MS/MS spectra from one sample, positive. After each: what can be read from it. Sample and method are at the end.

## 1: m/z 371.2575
81.0705:15[C6H9+] 85.0654:10[C5H9O+] 93.0704:14[C7H9+] 95.0859:13[C7H11+] 105.0702:14[C8H9+] 107.0859:20[C8H11+] 119.0860:19[C9H11+] 121.1014:13[C9H13+] 123.0807:20[C8H11O+] 133.1010:23[C10H13+] 135.1168:11[C10H15+] 145.1007:15[C11H13+] 147.1167:28[C11H15+] 157.1009:15[C12H13+] 159.1165:24[C12H15+] 161.1325:14[C12H17+] 171.1168:11[C13H15+] 175.1113:9[C12H15O+ loss of C12H20O2] 185.1325:11[C14H17+ loss of C10H18O3] 197.1317:15 199.1483:15[C15H19+ loss of C9H16O3] 211.1479:16[C16H19+ loss of C8H16O3] 213.1632:12[C16H21+ loss of C8H14O3] 225.1636:15[C17H21+ loss of C7H14O3] 229.1584:20[C16H21O+ loss of C8H14O2] 243.1382:14[C16H19O2+ loss of C8H16O] 243.1735:16 253.1955:13[C19H25+ loss of C5H10O3] 261.1855:17[C17H25O2+ loss of C7H10O] 307.2422:14[C23H31+ loss of CH2O2 + H2O] 317.2257:13 325.2526:15[C23H33O+ loss of CH2O2] 335.2365:41[C24H31O+ loss of 2 H2O] 353.2475:100[C24H33O2+ loss of H2O] 354.2496:15 371.2583:96[C24H35O3+ precursor]
Interpretation: Ion C24H35O3+, likely [M+H-2H2O]+ of C24H38O5; structure open. Likely class: Steroids and steroid derivatives. (p = 0.77). It comes off at 279 s.
Possible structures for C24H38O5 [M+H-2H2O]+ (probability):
  CC(CCC(=O)O)C1CCC2C3C(=CC(O)C12C)C1(C)CCC(O)CC1CC3O 0.12
  CC(CCC(=O)O)C1CCC2C3C(=O)C(O)C4CC(O)CCC4(C)C3CCC12C 0.10
  CC(CCC(=O)O)C1CCC2C3C(O)C=C4CC(O)CCC4(C)C3C(O)CC12C 0.03
  other 0.75

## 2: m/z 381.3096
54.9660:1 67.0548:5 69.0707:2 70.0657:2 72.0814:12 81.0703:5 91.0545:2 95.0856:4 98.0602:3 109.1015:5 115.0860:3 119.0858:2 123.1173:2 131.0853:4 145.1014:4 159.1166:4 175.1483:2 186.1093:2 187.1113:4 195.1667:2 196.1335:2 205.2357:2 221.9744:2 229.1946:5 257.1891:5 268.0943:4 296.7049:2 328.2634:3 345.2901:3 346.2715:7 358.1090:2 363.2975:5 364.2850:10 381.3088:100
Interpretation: Losses from the precursor: NH3 to 364.2850, 2 H2O to 345.2901. Fragments with one fitting formula: 159.1166 C12H15+, 145.1014 C11H13+, 131.0853 C10H11+, 123.1173 C9H15+, 119.0858 C9H11+, 109.1015 C8H13+, 98.0602 C5H8NO+, 95.0856 C7H11+, 91.0545 C7H7+, 81.0703 C6H9+, 72.0814 C4H10N+, 70.0657 C4H8N+, 67.0548 C5H7+. Formula: undetermined. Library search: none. It comes off at 279 s.

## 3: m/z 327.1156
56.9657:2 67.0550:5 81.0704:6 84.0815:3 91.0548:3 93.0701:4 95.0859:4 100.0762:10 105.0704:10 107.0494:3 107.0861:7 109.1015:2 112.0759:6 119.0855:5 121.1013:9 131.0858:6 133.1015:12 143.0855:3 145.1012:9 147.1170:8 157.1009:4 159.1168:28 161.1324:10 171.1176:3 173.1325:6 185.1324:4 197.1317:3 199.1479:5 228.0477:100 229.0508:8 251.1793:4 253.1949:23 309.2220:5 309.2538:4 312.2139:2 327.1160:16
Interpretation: Ranked ion formulas (unconfirmed): C18H19N2O2S+, score 0.68; C12H20N2NaO7+, score 0.08. If right, neutral C18H18N2O2S, [M+H]+. If C18H19N2O2S+: fragment formulas: 228.0477 C13H10NOS+, 199.1479 C15H19+, 185.1324 C14H17+, 159.1168 C12H15+, 157.1009 C12H13+, 147.1170 C11H15+, 145.1012 C11H13+, 133.1015 C10H13+, 131.0858 C10H11+, 121.1013 C9H13+, 119.0855 C9H11+, 112.0759 C6H10NO+, 107.0861 C8H11+, 105.0704 C8H9+, 100.0762 C5H10NO+, 93.0701 C7H9+, 81.0704 C6H9+, 67.0550 C5H7+. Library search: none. It comes off at 280 s.

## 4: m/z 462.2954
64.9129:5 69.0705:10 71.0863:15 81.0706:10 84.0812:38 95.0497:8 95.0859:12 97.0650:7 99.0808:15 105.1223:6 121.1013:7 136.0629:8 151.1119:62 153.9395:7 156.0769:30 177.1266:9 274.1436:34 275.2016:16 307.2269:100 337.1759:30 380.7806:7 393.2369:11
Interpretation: Fragments with one fitting formula: 156.0769 C6H10N3O2+, 151.1119 C10H15O+, 121.1013 C9H13+, 99.0808 C6H11O+, 97.0650 C6H9O+, 95.0859 C7H11+, 95.0497 C6H7O+, 84.0812 C5H10N+, 69.0705 C5H9+. Ranked ion formulas (unconfirmed): C25H40N3O5+, score 0.46. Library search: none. It comes off at 280 s.

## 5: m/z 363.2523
67.0550:7[C5H7+] 72.0815:14 81.0704:14[C6H9+] 93.0703:5[C7H9+] 95.0860:11[C7H11+] 105.0701:19[C8H9+] 107.0860:9[C8H11+] 109.1013:10[C8H13+] 119.0858:5[C9H11+] 121.1014:14[C9H13+] 131.0857:12[C10H11+] 133.1012:24[C10H13+] 135.1172:12[C10H15+] 145.1012:15[C11H13+] 147.1170:10[C11H15+] 149.1326:6[C11H17+] 157.1015:8[C12H13+] 159.1167:51[C12H15+] 161.1323:16[C12H17+] 165.0923:6[C10H13O2+ loss of C12H22O2] 171.1172:7[C13H15+ loss of C9H20O4] 173.1323:12[C13H17+ loss of C9H18O4] 251.1802:7[C19H23+ loss of C3H12O4] 253.1951:49[C19H25+ loss of C3H10O4] 254.1981:7 271.2055:31[C19H27O+ loss of C3H8O3] 274.1871:5 281.2262:13[C21H29+ loss of CH6O4] 291.2112:6[C22H27+ loss of H8O4] 299.2372:19[C21H31O+ loss of CH2O2 + H2O] 309.2213:20[C22H29O+ loss of 3 H2O] 327.2316:100[C22H31O2+ loss of 2 H2O] 328.2349:12 345.2404:63 346.2440:5 363.2531:15[C22H35O4+ precursor]
Interpretation: Ion C22H35O4+, likely [M+H]+ of C22H34O4; structure open. Likely class: Steroids and steroid derivatives. (p = 0.84). It comes off at 282 s.
Possible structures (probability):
  Dinorhyocholic acid, CC(C(=O)O)C1CCC2C3C(O)C(O)C4CC(O)CCC4(C)C3CCC12C as [M+H-H2O]+ 0.12
  CC1C(=O)OC2CC3C4CCC5CC(O)C(O)CC5(C)C4CCC3(C)C21 as [M+H]+ 0.09
  CC(C(=O)O)C1CCC2C3CCC4CC(O)CCC4(C)C3C(=O)CC12C as [M+H]+ 0.08
  Dinoravicholic acid, CC(C(=O)O)C1C(O)CC2C3C(O)CC4CC(O)CCC4(C)C3CCC21C as [M+H-H2O]+ 0.07
  other 0.64

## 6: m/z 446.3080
64.9868:3 75.0269:100[C3H7S+] 81.0705:5[C6H9+] 92.0533:17[C3H10NS+] 93.0702:5[C7H9+] 95.0861:8[C7H11+] 105.0700:6[C8H9+] 107.0861:5[C8H11+] 109.1015:6[C8H13+] 119.0854:5[C9H11+] 121.1020:8[C9H13+] 125.9314:3 133.1011:4[C10H13+] 135.1167:5[C10H15+] 148.0843:4 159.1169:11[C12H15+] 161.1325:14[C12H17+] 172.0778:3 173.1326:6[C13H17+] 174.0948:9[C8H16NOS+] 187.1477:6[C14H19+] 199.1486:8[C15H19+] 213.1638:6[C16H21+] 218.0578:4 319.2417:9[C24H31+ loss of C3H13NO2S] 337.2534:15[C24H33O+ loss of C3H11NOS] 398.3006:4 428.2980:19[C27H42NOS+ loss of H2O] 429.2979:4 446.3084:35[C27H44NO2S+ precursor]
Interpretation: Best ion formula, uncertain: C27H44NO2S+. (p = 0.72). It comes off at 285 s.
Possible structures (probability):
  CSCCNC(=O)CCC(C)C1CCC2C3C(O)C(O)C4CC(O)CCC4(C)C3CCC12C as [M+H-2H2O]+ 0.17
  CSCCNC(=O)CCC(C)C1CCC2C3C(O)CC4CC(=O)CCC4(C)C3CCC12C as [M+H-H2O]+ (in silico) 0.06
  other 0.77

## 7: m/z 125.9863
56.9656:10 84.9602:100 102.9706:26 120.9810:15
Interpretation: Reads as calcium adduct ion (CaC3H4NO2+). (p = 0.65). It comes off at 287 s.

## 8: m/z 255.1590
57.0706:10[C4H9+ loss of C10H14O4] 83.0860:3 95.0859:4[C7H11+ loss of C7H12O4] 96.8865:3 108.0166:4 109.1016:23[C8H13+ loss of C6H10O4] 125.0961:3 130.0648:4 135.0802:7[C9H11O+ loss of C5H12O3] 135.1161:5[C10H15+ loss of C4H8O4] 137.0959:5[C9H13O+ loss of C5H10O3] 139.0754:12[C8H11O2+ loss of C6H12O2] 149.1330:11[C11H17+ loss of C3H6O4] 151.1478:9[C11H19+ loss of C3H4O4] 153.0897:5 153.8384:3 159.1167:4[C12H15+ loss of C2H8O4] 167.1433:9[C11H19O+ loss of C3H4O3] 193.1594:8[C13H21O+ loss of CH2O3] 195.1377:100[C12H19O2+ loss of C2H4O2] 196.1424:8 223.1170:4 232.1227:6 255.1586:9[C14H23O4+ precursor]
Interpretation: Ion C14H23O4+, likely [M+H]+ of C14H22O4; structure open. (p = 0.89). It comes off at 287 s.

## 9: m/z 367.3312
56.9144:3 67.0550:4[C5H7+] 69.0705:4[C5H9+] 70.0658:3[C4H8N+] 70.9886:2 71.9090:2 72.0815:62[C4H10N+] 73.0655:6[C4H9O+] 79.0546:3[C6H7+] 81.0703:9[C6H9+] 89.1079:3[C4H13N2+] 93.0702:5[C7H9+] 95.0860:6[C7H11+] 97.1016:4[C7H13+] 107.0865:3 109.1019:4[C8H13+] 121.1016:3[C9H13+] 332.2937:5 350.3049:72[C22H40NO2+ loss of NH3] 351.3078:12 362.1709:5 367.3316:100[C22H43N2O2+ precursor]
Interpretation: Tentatively the lipid FA 18:2;O amide of putrescine (C22H42N2O2, [M+H]+). (p = 0.70). It comes off at 294 s.

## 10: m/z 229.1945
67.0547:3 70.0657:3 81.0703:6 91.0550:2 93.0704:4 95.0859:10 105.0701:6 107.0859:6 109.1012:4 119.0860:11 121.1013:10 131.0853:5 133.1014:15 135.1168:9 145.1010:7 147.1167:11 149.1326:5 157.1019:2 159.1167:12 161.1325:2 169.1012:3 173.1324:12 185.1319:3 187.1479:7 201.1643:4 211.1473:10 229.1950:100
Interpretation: Losses from the precursor: C2H4 to 201.1643, C3H6 to 187.1479, C4H8 to 173.1324, C5H8 to 161.1325. Fragments with one fitting formula: 173.1324 C13H17+, 161.1325 C12H17+, 159.1167 C12H15+, 157.1019 C12H13+, 149.1326 C11H17+, 147.1167 C11H15+, 145.1010 C11H13+, 135.1168 C10H15+, 133.1014 C10H13+, 131.0853 C10H11+, 121.1013 C9H13+, 119.0860 C9H11+, 109.1012 C8H13+, 107.0859 C8H11+, 105.0701 C8H9+, 95.0859 C7H11+, 93.0704 C7H9+, 81.0703 C6H9+, 67.0547 C5H7+. Formula: undetermined. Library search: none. It comes off at 308 s.

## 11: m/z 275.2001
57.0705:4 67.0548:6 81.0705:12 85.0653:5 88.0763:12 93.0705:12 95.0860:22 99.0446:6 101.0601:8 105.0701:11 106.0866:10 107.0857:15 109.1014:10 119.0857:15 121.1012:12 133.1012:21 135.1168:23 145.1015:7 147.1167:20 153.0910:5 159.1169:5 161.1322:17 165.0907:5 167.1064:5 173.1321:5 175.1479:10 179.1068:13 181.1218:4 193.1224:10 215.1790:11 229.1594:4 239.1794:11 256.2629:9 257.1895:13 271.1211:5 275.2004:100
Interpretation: Losses from the precursor: H2O to 257.1895, 2 H2O to 239.1794, C2H6O to 229.1594, C2H4O2 to 215.1790. Fragments with one fitting formula: 159.1169 C12H15+, 147.1167 C11H15+, 145.1015 C11H13+, 135.1168 C10H15+, 133.1012 C10H13+, 121.1012 C9H13+, 119.0857 C9H11+, 109.1014 C8H13+, 107.0857 C8H11+, 105.0701 C8H9+, 101.0601 C5H9O2+, 99.0446 C5H7O2+, 95.0860 C7H11+, 93.0705 C7H9+, 85.0653 C5H9O+, 81.0705 C6H9+, 67.0548 C5H7+. Formula: undetermined. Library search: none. It comes off at 308 s.

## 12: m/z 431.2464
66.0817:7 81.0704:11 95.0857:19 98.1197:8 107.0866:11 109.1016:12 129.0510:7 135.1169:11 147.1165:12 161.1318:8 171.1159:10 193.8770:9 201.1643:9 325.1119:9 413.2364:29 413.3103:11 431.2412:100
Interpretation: Losses from the precursor: H2O to 413.2364. Fragments with one fitting formula: 135.1169 C10H15+, 109.1016 C8H13+, 95.0857 C7H11+, 81.0704 C6H9+. Formula: undetermined. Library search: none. It comes off at 309 s.

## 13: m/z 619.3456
148.0732:21[C7H11NNaO+] 184.0734:3 202.0838:83[C10H13NNaO2+] 203.0870:5 315.1677:100 316.1711:9 327.1676:23 619.3478:3[C33H48N4NaO6+ precursor]
Interpretation: Likely Stercobilinogen, CCC1C(=O)NC(Cc2[nH]c(Cc3[nH]c(CC4NC(=O)C(C)C4CC)c(C)c3CCC(=O)O)c(CCC(=O)O)c2C)C1C (C33H48N4O6, [M+Na]+). (p = 0.77). It comes off at 310 s.
Possible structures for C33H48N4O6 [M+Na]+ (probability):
  Stercobilinogen, CCC1C(=O)NC(Cc2[nH]c(Cc3[nH]c(CC4NC(=O)C(C)C4CC)c(C)c3CCC(=O)O)c(CCC(=O)O)c2C)C1C 0.77
  other 0.23

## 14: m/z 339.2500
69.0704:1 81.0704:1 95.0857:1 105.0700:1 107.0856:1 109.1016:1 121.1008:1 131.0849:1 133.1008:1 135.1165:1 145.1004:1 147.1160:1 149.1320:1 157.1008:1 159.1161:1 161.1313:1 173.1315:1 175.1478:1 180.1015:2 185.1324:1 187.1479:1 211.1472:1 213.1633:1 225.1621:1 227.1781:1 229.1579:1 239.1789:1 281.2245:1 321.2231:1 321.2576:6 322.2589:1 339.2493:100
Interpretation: Best ion formula, uncertain: C18H36NaO4+. This spectrum alone may not be enough to confirm it. It comes off at 310 s.

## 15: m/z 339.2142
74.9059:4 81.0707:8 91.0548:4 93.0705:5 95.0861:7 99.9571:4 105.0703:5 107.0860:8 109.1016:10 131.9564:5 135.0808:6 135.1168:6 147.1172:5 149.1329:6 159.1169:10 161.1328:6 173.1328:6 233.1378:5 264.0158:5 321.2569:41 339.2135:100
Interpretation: Fragments with one fitting formula: 173.1328 C13H17+, 161.1328 C12H17+, 159.1169 C12H15+, 149.1329 C11H17+, 147.1172 C11H15+, 135.1168 C10H15+, 135.0808 C9H11O+, 109.1016 C8H13+, 107.0860 C8H11+, 105.0703 C8H9+, 95.0861 C7H11+, 93.0705 C7H9+, 91.0548 C7H7+. Formula: undetermined. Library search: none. It comes off at 312 s.

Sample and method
Sample origin: Rattus norvegicus
Mass spectrometer: Q Exactive
This injection: time: time point 1; latitude and longitude as deposited: 42.06 N, 87.67 W; treatment: control diet; strain: Sprague Dawley; material: feces; extract: methanol-water methanol-water (1:1); method: C18 reverse phase, positive mode, Q Exactive
Data set: ONR Primary - Stool and Plasma
Repository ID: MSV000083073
